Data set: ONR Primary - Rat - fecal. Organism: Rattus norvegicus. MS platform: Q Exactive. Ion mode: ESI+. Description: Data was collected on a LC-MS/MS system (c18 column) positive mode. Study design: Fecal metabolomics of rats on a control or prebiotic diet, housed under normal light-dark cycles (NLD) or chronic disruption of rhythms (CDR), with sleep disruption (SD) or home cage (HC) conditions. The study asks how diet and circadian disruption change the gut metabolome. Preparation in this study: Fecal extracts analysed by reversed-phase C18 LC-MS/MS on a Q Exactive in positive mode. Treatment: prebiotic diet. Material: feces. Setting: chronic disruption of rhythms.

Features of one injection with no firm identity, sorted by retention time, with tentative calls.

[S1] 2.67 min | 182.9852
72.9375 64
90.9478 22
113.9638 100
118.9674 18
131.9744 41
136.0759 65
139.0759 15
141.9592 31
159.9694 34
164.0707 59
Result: Probably not a sample metabolite as such: iron adduct ion, FeC5H7N2O2+. This scan alone may not settle the call. (p = 0.92)

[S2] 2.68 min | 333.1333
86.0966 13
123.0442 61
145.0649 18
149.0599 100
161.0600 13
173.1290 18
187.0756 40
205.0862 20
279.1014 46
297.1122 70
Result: Losses from the precursor: 2 H2O to 297.1122, 3 H2O to 279.1014, C6H10O4 to 187.0756. Low-mass fragments fit 173.1290 C8H17N2O2+, 123.0442 C7H7O2+, 86.0966 C5H12N+.

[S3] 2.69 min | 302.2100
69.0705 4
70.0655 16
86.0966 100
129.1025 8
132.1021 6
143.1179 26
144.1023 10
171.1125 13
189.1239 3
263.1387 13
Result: Low-mass fragments fit 144.1023 C7H14NO2+, 86.0966 C5H12N+, 70.0655 C4H8N+. Often a marker: 86.0966 (leucine or isoleucine immonium), 70.0655 (proline immonium); isomers are possible. Candidate ion formulas, none certain: C19H28NO2+ 0.15.

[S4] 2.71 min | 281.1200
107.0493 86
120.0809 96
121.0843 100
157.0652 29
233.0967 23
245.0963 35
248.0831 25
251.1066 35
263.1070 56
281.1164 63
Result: Low-mass fragments fit 107.0493 C7H7O+.

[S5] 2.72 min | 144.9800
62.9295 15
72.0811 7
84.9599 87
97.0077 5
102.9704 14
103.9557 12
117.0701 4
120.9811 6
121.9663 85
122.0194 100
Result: Likely inorganic or metal-containing ion. (p = 0.80)

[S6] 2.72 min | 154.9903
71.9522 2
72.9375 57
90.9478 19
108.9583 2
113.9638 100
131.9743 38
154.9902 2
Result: Likely inorganic or metal-containing ion. (p = 0.80)

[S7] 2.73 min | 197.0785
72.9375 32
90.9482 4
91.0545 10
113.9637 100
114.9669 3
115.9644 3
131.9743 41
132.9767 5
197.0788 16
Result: Likely inorganic or metal-containing ion. (p = 0.80)

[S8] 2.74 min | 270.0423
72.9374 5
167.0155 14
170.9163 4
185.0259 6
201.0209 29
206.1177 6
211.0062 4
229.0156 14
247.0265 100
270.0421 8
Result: Probably not a sample metabolite as such: iron adduct ion, FeC10H16NO4+. (p = 0.66)

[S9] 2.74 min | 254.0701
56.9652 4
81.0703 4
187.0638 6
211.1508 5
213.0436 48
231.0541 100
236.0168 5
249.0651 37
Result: Likely metal adduct ion. (p = 0.73)

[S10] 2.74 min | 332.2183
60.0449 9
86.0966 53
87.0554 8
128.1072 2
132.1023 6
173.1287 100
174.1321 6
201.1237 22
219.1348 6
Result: Fragment formulas: 173.1287 C8H17N2O2+, 86.0966 C5H12N+. Tentatively Ser-Ile-Leu, CCC(C)C(NC(=O)C(N)CO)C(=O)NC(CC(C)C)C(=O)O or a related isomer (C15H29N3O5, [M+H]+). Likely class: Carboxylic acids and derivatives. (p = 0.51).
Possible structures for C15H29N3O5 [M+H]+ (probability): Ser-Ile-Ile, CCC(C)C(NC(=O)C(NC(=O)C(N)CO)C(C)CC)C(=O)O, p=16% | Ser-Ile-Leu, CCC(C)C(NC(=O)C(N)CO)C(=O)NC(CC(C)C)C(=O)O, p=10% | Ser-Leu-Leu, CC(C)CC(NC(=O)C(CC(C)C)NC(=O)C(N)CO)C(=O)O, p=4% | Ser-Leu-Ile, CCC(C)C(NC(=O)C(CC(C)C)NC(=O)C(N)CO)C(=O)O, p=4% | not listed, p=66%

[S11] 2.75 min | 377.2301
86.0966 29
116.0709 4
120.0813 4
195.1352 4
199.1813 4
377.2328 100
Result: Low-mass fragments fit 120.0813 C8H10N+, 116.0709 C5H10NO2+, 86.0966 C5H12N+. Often a marker: 120.0813 (phenylalanine immonium), 86.0966 (leucine or isoleucine immonium); isomers are possible.

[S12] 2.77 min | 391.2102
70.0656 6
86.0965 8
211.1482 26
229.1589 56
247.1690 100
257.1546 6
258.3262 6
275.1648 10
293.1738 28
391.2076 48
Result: Losses from the precursor: C6H10O5 to 229.1589, C6H12O6 to 211.1482. Peaks explained: 293.1738 C17H25O4+, 247.1690 C16H23O2+, 229.1589 C16H21O+, 211.1482 C16H19+. Ion formula probably C22H31O6+. (p = 0.63)

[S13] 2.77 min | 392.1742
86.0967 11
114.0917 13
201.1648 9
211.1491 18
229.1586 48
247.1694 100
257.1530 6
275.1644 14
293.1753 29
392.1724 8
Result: Low-mass fragments fit 114.0917 C6H12NO+, 86.0967 C5H12N+.

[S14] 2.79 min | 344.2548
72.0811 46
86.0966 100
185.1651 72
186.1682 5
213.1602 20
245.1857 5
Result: Peaks explained: 185.1651 C10H21N2O+, 86.0966 C5H12N+, 72.0811 C4H10N+. Tentatively Val-Leu-Ile, CCC(C)C(NC(=O)C(CC(C)C)NC(=O)C(N)C(C)C)C(=O)O or a related isomer (C17H33N3O4, [M+H]+). Likely class: Polypeptides. (p = 0.52).
Possible structures for C17H33N3O4 [M+H]+ (probability): Val-Ile-Ile, CCC(C)C(NC(=O)C(NC(=O)C(N)C(C)C)C(C)CC)C(=O)O, p=6% | Val-Ile-Leu, CCC(C)C(NC(=O)C(N)C(C)C)C(=O)NC(CC(C)C)C(=O)O, p=4% | Val-Leu-Ile, CCC(C)C(NC(=O)C(CC(C)C)NC(=O)C(N)C(C)C)C(=O)O, p=3% | not listed, p=87%

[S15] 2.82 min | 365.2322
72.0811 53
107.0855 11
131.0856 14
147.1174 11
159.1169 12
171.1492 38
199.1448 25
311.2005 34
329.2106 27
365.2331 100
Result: Losses from the precursor: 2 H2O to 329.2106, 3 H2O to 311.2005. Low-mass fragments fit 171.1492 C9H19N2O+, 131.0856 C10H11+, 72.0811 C4H10N+.

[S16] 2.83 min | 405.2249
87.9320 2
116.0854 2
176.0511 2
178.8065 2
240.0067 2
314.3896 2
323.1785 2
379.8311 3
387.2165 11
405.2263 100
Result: Composition C21H34NaO6+; not identified further. This scan alone may not settle the call.

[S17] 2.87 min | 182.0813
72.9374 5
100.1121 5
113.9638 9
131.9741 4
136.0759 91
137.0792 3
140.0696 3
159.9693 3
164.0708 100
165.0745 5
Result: Losses from the precursor: H2O to 164.0708, CH2O2 to 136.0759. Fragments: 164.0708 C9H10NO2+, 136.0759 C8H10NO+. Ion C9H12NO3+, likely [M+H]+ of C9H11NO3; structure open. (p = 0.87).
Possible structures for C9H11NO3 [M+H]+ (probability): Tyrosine, NC(Cc1ccc(O)cc1)C(=O)O, p=13% | not listed, p=87%

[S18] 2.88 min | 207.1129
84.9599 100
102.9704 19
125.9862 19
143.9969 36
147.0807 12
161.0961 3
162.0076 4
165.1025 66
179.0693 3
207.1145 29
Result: Probably not a sample metabolite as such: calcium adduct ion, CaC5H19N4O2+. (p = 0.59)

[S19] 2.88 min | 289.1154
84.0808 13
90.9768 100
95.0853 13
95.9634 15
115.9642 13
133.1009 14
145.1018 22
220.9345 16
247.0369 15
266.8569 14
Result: Composition C13H18N2NaO4+; not identified further. This ion alone may not settle the call.

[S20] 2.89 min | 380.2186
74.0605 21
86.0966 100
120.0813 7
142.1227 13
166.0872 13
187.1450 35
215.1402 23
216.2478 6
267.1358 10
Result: Assigned ions: 187.1450 C9H19N2O2+, 166.0872 C9H12NO2+, 142.1227 C8H16NO+, 120.0813 C8H10N+, 86.0966 C5H12N+, 74.0605 C3H8NO+. Tentatively Ile-Thr-Phe, CCC(C)C(N)C(=O)NC(C(=O)NC(Cc1ccccc1)C(=O)O)C(C)O or a related isomer (C19H29N3O5, [M+H]+). (p = 0.57).
Possible structures for C19H29N3O5 [M+H]+ (probability): Ile-Thr-Phe, CCC(C)C(N)C(=O)NC(C(=O)NC(Cc1ccccc1)C(=O)O)C(C)O, p=57% | Leu-Thr-Phe, CC(C)CC(N)C(=O)NC(C(=O)NC(Cc1ccccc1)C(=O)O)C(C)O, p=8% | not listed, p=35%

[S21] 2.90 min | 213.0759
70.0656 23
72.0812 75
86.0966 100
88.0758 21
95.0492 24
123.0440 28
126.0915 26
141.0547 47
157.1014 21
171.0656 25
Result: Losses from the precursor: C2H2O to 171.0656. Low-mass fragments fit 141.0547 C7H9O3+, 123.0440 C7H7O2+, 95.0492 C6H7O+.

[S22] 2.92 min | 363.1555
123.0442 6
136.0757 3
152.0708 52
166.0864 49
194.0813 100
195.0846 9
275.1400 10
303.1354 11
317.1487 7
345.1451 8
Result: Losses from the precursor: C2H4O2 to 303.1354. Main product ions: 194.0813 C10H12NO3+, 152.0708 C8H10NO2+. Ion formula probably C18H23N2O6+. (p = 0.50)

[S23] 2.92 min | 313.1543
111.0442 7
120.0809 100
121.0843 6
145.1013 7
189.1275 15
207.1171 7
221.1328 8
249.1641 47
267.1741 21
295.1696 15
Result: Main product ions: 221.1328 C17H17+, 207.1171 C16H15+, 189.1275 C13H17O+, 120.0809 C8H10N+. Likely Phe-Phe, NC(Cc1ccccc1)C(=O)NC(Cc1ccccc1)C(=O)O or a close isomer (C18H20N2O3, [M+H]+). Likely class: Carboxylic acids and derivatives. (p = 0.83).
Possible structures for C18H20N2O3 [M+H]+ (probability): Phe-Phe, NC(Cc1ccccc1)C(=O)NC(Cc1ccccc1)C(=O)O, p=83% | not listed, p=17%

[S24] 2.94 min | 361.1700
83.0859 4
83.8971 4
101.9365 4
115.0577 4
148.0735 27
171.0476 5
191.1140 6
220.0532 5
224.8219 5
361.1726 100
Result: Low-mass fragments fit 83.0859 C6H11+.

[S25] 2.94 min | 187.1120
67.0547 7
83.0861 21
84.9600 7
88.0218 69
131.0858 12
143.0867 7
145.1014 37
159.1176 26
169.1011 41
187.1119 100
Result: Losses from the precursor: H2O to 169.1011, CO to 159.1176, C2H2O to 145.1014. Composition C13H15O+; not identified further. This scan alone may not settle the call. (p = 0.96)

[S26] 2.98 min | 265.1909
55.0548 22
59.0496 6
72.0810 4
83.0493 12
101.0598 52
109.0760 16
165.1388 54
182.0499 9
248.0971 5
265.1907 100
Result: Fragment formulas: 165.1388 C10H17N2+, 101.0598 C5H9O2+, 55.0548 C4H7+. Ion formula probably C15H25N2O2+. (p = 0.63)

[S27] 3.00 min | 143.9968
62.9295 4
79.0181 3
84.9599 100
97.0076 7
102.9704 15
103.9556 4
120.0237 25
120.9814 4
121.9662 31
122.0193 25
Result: Likely inorganic or metal-containing ion. This scan alone may not settle the call. (p = 0.78)

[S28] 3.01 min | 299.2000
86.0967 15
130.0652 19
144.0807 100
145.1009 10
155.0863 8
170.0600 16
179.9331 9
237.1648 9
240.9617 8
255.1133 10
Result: Low-mass fragments fit 155.0863 C12H11+, 145.1009 C11H13+, 86.0967 C5H12N+.

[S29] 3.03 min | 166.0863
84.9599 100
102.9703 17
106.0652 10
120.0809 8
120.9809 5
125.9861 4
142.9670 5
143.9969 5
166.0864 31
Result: Fragments: 120.0809 C8H10N+, 106.0652 C7H8N+. Composition C9H12NO2+; not identified further. Much of the strong signal is not assigned to this ion.

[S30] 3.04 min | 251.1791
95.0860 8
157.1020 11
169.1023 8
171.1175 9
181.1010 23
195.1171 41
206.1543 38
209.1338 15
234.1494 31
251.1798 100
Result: Losses from the precursor: C4H8 to 195.1171. Fragment formulas: 195.1171 C15H15+, 181.1010 C14H13+, 171.1175 C13H15+, 169.1023 C13H13+, 157.1020 C12H13+, 95.0860 C7H11+. Ion formula probably C19H23+. (p = 0.79)

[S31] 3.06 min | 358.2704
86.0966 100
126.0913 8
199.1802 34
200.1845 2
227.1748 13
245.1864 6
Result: Ion C18H36N3O4+, likely [M+H]+ of C18H35N3O4; structure open. (p = 0.98).
Possible structures for C18H35N3O4 [M+H]+ (probability): Leu-leu-leu, CC(C)CC(N)C(=O)NC(CC(C)C)C(=O)NC(CC(C)C)C(=O)O, p=15% | Ile-Ile-Ile, CCC(C)C(N)C(=O)NC(C(=O)NC(C(=O)O)C(C)CC)C(C)CC, p=4% | not listed, p=81%

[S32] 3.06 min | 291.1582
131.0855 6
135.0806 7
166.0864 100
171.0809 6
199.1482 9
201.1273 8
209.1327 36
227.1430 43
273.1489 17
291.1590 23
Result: Losses from the precursor: H2O to 273.1489, CH2O2 + H2O to 227.1430. Main product ions: 273.1489 C17H21O3+, 227.1430 C16H19O+, 209.1327 C16H17+, 201.1273 C14H17O+, 199.1482 C15H19+, 135.0806 C9H11O+. Ion formula probably C17H23O4+.

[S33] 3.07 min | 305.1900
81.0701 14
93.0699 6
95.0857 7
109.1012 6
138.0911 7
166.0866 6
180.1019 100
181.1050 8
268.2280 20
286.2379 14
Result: Low-mass fragments fit 109.1012 C8H13+, 95.0857 C7H11+, 81.0701 C6H9+.

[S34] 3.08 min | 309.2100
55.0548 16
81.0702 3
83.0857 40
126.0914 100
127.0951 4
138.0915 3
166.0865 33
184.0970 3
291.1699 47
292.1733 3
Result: Low-mass fragments fit 83.0857 C6H11+, 55.0548 C4H7+.
